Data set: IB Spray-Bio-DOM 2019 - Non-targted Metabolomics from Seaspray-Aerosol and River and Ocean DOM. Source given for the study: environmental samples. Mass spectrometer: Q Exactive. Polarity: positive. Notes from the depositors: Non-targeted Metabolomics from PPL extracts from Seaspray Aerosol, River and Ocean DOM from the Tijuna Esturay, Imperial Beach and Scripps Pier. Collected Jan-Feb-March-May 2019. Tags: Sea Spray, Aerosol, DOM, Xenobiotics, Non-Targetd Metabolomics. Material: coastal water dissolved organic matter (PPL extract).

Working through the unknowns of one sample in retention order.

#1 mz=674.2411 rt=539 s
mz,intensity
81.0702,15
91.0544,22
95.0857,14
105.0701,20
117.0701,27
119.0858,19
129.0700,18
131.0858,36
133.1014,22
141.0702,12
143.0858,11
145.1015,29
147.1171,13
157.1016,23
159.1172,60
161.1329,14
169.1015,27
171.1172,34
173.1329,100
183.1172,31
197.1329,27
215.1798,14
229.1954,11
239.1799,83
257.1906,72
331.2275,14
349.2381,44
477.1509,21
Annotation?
Ranked ion formulas (unconfirmed): C28H40N3O16+ 0.23. Small ions: 173.1329 C13H17+, 171.1172 C13H15+, 169.1015 C13H13+, 161.1329 C12H17+, 159.1172 C12H15+, 157.1016 C12H13+, 147.1171 C11H15+, 145.1015 C11H13+, 143.0858 C11H11+, 141.0702 C11H9+, 131.0858 C10H11+, 129.0700 C10H9+, 119.0858 C9H11+, 117.0701 C9H9+, 105.0701 C8H9+, 95.0857 C7H11+, 91.0544 C7H7+, 81.0702 C6H9+. Possible markers: 91.0544 (benzyl or tropylium).

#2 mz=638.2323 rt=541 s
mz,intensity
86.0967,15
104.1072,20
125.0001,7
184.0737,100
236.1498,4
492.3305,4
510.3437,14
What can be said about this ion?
Ranked ion formulas (unconfirmed): C30H37N3NaO11+ 0.14. Small ions: 104.1072 C5H14NO+, 86.0967 C5H12N+. Possible markers: 104.1072 (choline).

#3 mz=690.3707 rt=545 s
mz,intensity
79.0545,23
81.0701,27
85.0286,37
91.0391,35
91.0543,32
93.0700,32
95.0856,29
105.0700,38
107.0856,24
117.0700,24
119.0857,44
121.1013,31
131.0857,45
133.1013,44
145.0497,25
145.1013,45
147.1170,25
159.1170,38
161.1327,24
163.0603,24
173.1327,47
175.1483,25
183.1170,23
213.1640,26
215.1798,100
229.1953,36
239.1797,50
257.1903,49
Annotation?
Best ion formula, uncertain: C33H56NO14+.
Fragment ions: 257.1903 C18H25O+; 239.1797 C18H23+; 229.1953 C17H25+; 215.1798 C16H23+; 213.1640 C16H21+; 183.1170 C14H15+; 175.1483 C13H19+; 173.1327 C13H17+; 163.0603 C6H11O5+; 161.1327 C12H17+; 159.1170 C12H15+; 147.1170 C11H15+; 145.1013 C11H13+; 145.0497 C6H9O4+; 131.0857 C10H11+; 121.1013 C9H13+; 119.0857 C9H11+; 117.0700 C9H9+; 107.0856 C8H11+; 105.0700 C8H9+; 95.0856 C7H11+; 93.0700 C7H9+; 91.0543 C7H7+; 91.0391 C3H7O3+; 85.0286 C4H5O2+; 81.0701 C6H9+; 79.0545 C6H7+

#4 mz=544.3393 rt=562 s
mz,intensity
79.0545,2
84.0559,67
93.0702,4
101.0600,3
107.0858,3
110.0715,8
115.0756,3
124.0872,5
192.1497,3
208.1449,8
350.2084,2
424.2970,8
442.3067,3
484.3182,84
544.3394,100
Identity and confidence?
Likely formula C30H45N3O6 ([M+H]+, ion C30H46N3O6+).
Fragment ions: 544.3394 C30H46N3O6+ (precursor); 484.3182 C28H42N3O4+ (loss of C2H4O2); 424.2970 C26H38N3O2+; 208.1449 C11H18N3O+; 124.0872 C6H10N3+; 110.0715 C5H8N3+; 93.0702 C7H9+; 84.0559 C3H6N3+

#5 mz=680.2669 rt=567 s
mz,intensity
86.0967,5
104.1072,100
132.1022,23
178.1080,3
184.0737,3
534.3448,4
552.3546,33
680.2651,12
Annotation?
Small ions: 132.1022 C6H14NO2+, 104.1072 C5H14NO+, 86.0967 C5H12N+. Possible markers: 104.1072 (choline).

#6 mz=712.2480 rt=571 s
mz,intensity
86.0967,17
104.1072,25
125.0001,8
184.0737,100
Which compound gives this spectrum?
Small ions: 104.1072 C5H14NO+, 86.0967 C5H12N+. Possible markers: 104.1072 (choline).

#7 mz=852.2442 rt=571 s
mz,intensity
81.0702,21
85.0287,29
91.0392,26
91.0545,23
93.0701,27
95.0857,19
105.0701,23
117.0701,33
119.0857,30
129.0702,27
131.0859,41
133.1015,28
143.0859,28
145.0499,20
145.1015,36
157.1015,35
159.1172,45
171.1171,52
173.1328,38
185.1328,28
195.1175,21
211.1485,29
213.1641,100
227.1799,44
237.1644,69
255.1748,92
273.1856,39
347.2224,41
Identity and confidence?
Small ions: 173.1328 C13H17+, 171.1171 C13H15+, 159.1172 C12H15+, 157.1015 C12H13+, 145.1015 C11H13+, 145.0499 C6H9O4+, 143.0859 C11H11+, 131.0859 C10H11+, 129.0702 C10H9+, 119.0857 C9H11+, 117.0701 C9H9+, 105.0701 C8H9+, 95.0857 C7H11+, 93.0701 C7H9+, 91.0545 C7H7+, 91.0392 C3H7O3+, 85.0287 C4H5O2+, 81.0702 C6H9+. Possible markers: 91.0545 (benzyl or tropylium).

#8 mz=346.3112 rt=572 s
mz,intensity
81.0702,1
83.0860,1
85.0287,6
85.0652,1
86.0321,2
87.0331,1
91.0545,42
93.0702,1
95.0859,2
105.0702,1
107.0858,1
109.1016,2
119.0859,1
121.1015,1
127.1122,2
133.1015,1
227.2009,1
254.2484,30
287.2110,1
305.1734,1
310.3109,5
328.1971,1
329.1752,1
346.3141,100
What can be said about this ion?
Ranked ion formulas (unconfirmed): C23H40NO+ 0.83. If right, neutral C23H39NO, [M+H]+. Assuming C23H40NO+: fragments: 254.2484 C16H32NO+, 127.1122 C8H15O+, 95.0859 C7H11+, 91.0545 C7H7+.

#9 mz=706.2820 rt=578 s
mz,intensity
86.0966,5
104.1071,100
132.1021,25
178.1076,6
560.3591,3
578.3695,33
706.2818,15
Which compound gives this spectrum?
Small ions: 132.1021 C6H14NO2+, 104.1071 C5H14NO+. Possible markers: 104.1071 (choline).

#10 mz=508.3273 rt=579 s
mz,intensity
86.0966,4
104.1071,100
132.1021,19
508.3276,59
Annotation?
Likely CCC=CCC=CCC=CCC=CCC=CCC(=O)OCC(O)COC(OCC[N+](C)(C)C)C(=O)[O-] or a close isomer (C28H45NO7, [M+H]+).
Possible structures for C28H45NO7 [M+H]+ (probability): CCC=CCC=CCC=CCC=CCC=CCC(=O)OCC(O)COC(OCC[N+](C)(C)C)C(=O)[O-] 0.71; other 0.29
Fragment ions: 508.3276 C28H46NO7+ (precursor); 132.1021 C6H14NO2+; 104.1071 C5H14NO+

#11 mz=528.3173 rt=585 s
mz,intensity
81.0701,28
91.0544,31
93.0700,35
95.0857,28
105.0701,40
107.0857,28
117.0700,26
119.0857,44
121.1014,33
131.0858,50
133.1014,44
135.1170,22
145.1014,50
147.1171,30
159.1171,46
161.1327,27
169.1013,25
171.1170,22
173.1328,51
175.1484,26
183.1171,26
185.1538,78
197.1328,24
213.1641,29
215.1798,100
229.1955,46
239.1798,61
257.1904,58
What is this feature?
Best ion formula, uncertain: C27H46NO9+.
Fragment ions: 257.1904 C18H25O+; 239.1798 C18H23+; 229.1955 C17H25+; 215.1798 C16H23+; 213.1641 C16H21+; 197.1328 C15H17+; 185.1538 C11H21O2+; 183.1171 C14H15+; 175.1484 C13H19+; 173.1328 C13H17+; 171.1170 C13H15+; 169.1013 C13H13+; 161.1327 C12H17+; 159.1171 C12H15+; 147.1171 C11H15+; 145.1014 C11H13+; 135.1170 C10H15+; 131.0858 C10H11+; 121.1014 C9H13+; 119.0857 C9H11+; 117.0700 C9H9+; 107.0857 C8H11+; 105.0701 C8H9+; 95.0857 C7H11+; 93.0700 C7H9+; 91.0544 C7H7+; 81.0701 C6H9+

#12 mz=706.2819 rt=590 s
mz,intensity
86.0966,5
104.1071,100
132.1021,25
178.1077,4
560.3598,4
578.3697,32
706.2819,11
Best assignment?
Small ions: 132.1021 C6H14NO2+, 104.1071 C5H14NO+. Possible markers: 104.1071 (choline).

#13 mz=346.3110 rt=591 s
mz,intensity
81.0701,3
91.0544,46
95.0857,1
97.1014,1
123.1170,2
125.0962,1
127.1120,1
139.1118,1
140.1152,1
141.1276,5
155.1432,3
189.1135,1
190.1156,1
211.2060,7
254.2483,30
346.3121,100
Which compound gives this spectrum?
Likely formula C23H40NO ([M]+, ion C23H40NO+).
Possible structures for C23H40NO [M]+ (probability): CC(=O)CCCCCCCCCCCC[N+](C)(C)Cc1ccccc1 0.06; CCCCCCCCCCCC(=O)CC[N+](C)(C)Cc1ccccc1 (in silico) 0.04; CCCCCCCCC(=O)CCCCC[N+](C)(C)Cc1ccccc1 (in silico) 0.03; other 0.87
Fragment ions: 346.3121 C23H40NO+ (precursor); 254.2483 C16H32NO+ (loss of C7H8); 211.2060 C14H27O+; 155.1432 C10H19O+; 141.1276 C9H17O+; 91.0544 C7H7+; 81.0701 C6H9+

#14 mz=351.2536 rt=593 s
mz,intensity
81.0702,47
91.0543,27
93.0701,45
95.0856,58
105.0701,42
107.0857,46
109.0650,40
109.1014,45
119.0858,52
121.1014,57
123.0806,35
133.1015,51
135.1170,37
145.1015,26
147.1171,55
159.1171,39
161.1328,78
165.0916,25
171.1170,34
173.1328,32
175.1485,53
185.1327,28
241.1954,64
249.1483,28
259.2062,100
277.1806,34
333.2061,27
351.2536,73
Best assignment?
Tentatively the lipid MG 18:4 (C21H34O4, [M+H]+).
Fragment ions: 351.2536 C21H35O4+ (precursor); 277.1806 C17H25O3+ (loss of C4H10O); 259.2062 C18H27O+ (loss of C3H8O3); 249.1483 C15H21O3+; 241.1954 C18H25+; 185.1327 C14H17+; 175.1485 C13H19+; 173.1328 C13H17+; 171.1170 C13H15+; 165.0916 C10H13O2+; 161.1328 C12H17+; 159.1171 C12H15+; 147.1171 C11H15+; 145.1015 C11H13+; 135.1170 C10H15+; 123.0806 C8H11O+; 121.1014 C9H13+; 119.0858 C9H11+; 109.1014 C8H13+; 109.0650 C7H9O+; 107.0857 C8H11+; 105.0701 C8H9+; 95.0856 C7H11+; 93.0701 C7H9+; 91.0543 C7H7+; 81.0702 C6H9+

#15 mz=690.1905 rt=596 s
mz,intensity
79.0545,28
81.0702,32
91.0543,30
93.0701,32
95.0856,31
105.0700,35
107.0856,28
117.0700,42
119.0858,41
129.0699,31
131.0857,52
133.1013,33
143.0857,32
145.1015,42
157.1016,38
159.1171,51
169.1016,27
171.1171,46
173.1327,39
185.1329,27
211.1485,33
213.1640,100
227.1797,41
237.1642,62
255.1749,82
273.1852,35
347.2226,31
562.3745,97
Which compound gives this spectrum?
Small ions: 173.1327 C13H17+, 171.1171 C13H15+, 169.1016 C13H13+, 159.1171 C12H15+, 157.1016 C12H13+, 145.1015 C11H13+, 143.0857 C11H11+, 131.0857 C10H11+, 129.0699 C10H9+, 119.0858 C9H11+, 117.0700 C9H9+, 107.0856 C8H11+, 105.0700 C8H9+, 95.0856 C7H11+, 93.0701 C7H9+, 91.0543 C7H7+, 81.0702 C6H9+, 79.0545 C6H7+. Possible markers: 91.0543 (benzyl or tropylium).

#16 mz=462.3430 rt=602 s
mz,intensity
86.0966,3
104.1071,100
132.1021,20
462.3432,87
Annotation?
Tentatively LDGCC 14:0, CCCCCCCCCCCCCC(=O)OCC(O)COC(OCC[N+](C)(C)C)C(=O)[O-] or a related isomer (C24H47NO7, [M+H]+).
Possible structures for C24H47NO7 [M+H]+ (probability): LDGCC 14:0, CCCCCCCCCCCCCC(=O)OCC(O)COC(OCC[N+](C)(C)C)C(=O)[O-] 0.63; other 0.37
Fragment ions: 462.3432 C24H48NO7+ (precursor); 132.1021 C6H14NO2+; 104.1071 C5H14NO+

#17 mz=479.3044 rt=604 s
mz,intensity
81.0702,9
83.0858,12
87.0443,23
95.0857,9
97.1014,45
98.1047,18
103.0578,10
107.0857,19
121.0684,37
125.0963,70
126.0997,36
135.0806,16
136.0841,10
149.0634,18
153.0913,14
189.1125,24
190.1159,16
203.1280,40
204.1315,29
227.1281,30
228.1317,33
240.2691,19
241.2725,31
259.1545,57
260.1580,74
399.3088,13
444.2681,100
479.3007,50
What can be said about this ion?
Best ion formula, uncertain: C23H44NO9+. The selected precursor is its M+1 isotope peak.

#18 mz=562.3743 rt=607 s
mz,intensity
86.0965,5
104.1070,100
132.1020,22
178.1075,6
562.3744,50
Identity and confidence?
Tentatively LDGCC 22:6, CCC=CCC=CCC=CCC=CCC=CCC=CCCC(=O)OCC(O)COC(OCC[N+](C)(C)C)C(=O)[O-] or a related isomer (C32H51NO7, [M+H]+).
Possible structures for C32H51NO7 [M+H]+ (probability): LDGCC 22:6, CCC=CCC=CCC=CCC=CCC=CCC=CCCC(=O)OCC(O)COC(OCC[N+](C)(C)C)C(=O)[O-] 0.66; CCC=CCC=CCC=CCC=CCC=CCC=CCCC(=O)OC(CO)COC(OCC[N+](C)(C)C)C(=O)[O-] (in silico) 0.03; other 0.31
Fragment ions: 562.3744 C32H52NO7+ (precursor); 178.1075 C7H16NO4+; 132.1020 C6H14NO2+; 104.1070 C5H14NO+; 86.0965 C5H12N+

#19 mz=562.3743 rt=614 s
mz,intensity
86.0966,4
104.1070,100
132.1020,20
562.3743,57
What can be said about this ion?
Tentatively LDGCC 22:6, CCC=CCC=CCC=CCC=CCC=CCC=CCCC(=O)OCC(O)COC(OCC[N+](C)(C)C)C(=O)[O-] or a related isomer (C32H51NO7, [M+H]+).
Possible structures for C32H51NO7 [M+H]+ (probability): LDGCC 22:6, CCC=CCC=CCC=CCC=CCC=CCC=CCCC(=O)OCC(O)COC(OCC[N+](C)(C)C)C(=O)[O-] 0.67; CCC=CCC=CCC=CCC=CCC=CCC=CCCC(=O)OC(CO)COC(OCC[N+](C)(C)C)C(=O)[O-] (in silico) 0.03; other 0.30
Fragment ions: 562.3743 C32H52NO7+ (precursor); 132.1020 C6H14NO2+; 104.1070 C5H14NO+; 86.0966 C5H12N+
